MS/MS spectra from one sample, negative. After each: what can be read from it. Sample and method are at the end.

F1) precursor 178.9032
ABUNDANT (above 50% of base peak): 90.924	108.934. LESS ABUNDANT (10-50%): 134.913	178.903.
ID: Likely inorganic or metal-containing ion. RT 1545 s. Energy setting: 40.

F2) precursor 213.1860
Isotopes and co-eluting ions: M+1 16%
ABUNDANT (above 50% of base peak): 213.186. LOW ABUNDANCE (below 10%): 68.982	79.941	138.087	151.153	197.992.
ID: Ion formula probably C13H25O2-. RT 1544 s. Energy setting: 40.

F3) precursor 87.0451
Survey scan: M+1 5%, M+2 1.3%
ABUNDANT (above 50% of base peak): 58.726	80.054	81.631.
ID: Composition C4H7O2-; not identified further. Another ion of the same compound would help confirm this. Some main peaks are unassigned, so the spectrum may be mixed. RT 1543 s. Energy setting: 40.

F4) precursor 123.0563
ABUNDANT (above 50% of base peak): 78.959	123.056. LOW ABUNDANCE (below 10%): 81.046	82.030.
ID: C6H7N2O-; most likely C6H8N2O as [M-H]-. No structure assigned. The spectrum may be mixed. RT 1545 s. Energy setting: 40.

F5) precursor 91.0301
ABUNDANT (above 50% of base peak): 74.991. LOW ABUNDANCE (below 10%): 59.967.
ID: Composition C5H3N2-; not identified further. Another ion of the same compound would help confirm this. Some main peaks are unassigned, so the spectrum may be mixed. The spectrum may be mixed. RT 1544 s. Energy setting: 40.

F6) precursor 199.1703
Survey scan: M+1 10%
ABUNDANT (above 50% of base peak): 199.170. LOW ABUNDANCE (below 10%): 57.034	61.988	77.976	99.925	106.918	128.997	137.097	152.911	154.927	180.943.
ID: Composition C12H23O2-; not identified further. RT 1544 s. Energy setting: 40.

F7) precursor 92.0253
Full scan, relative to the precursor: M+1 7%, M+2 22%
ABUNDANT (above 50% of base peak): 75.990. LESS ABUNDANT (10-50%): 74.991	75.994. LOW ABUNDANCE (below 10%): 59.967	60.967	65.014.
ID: Ion formula probably C4H2N3-. May be an in-source fragment. Some main peaks are unassigned, so the spectrum may be mixed. RT 1546 s. Energy setting: 40.

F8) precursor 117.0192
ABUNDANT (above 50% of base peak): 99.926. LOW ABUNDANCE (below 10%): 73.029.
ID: Composition C4H5O4-; not identified further. The spectrum may be mixed. RT 1546 s. Energy setting: 40.

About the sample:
Acquired on: Thermo Q Exactive HF-X Orbitrap
This injection: run type: pooled QC; method: data-dependent MS/MS, negative mode; material: Brain; chromatography: HILIC; SeQuant ZIC- pHILIC (150 x 2.1mm,5um)
Data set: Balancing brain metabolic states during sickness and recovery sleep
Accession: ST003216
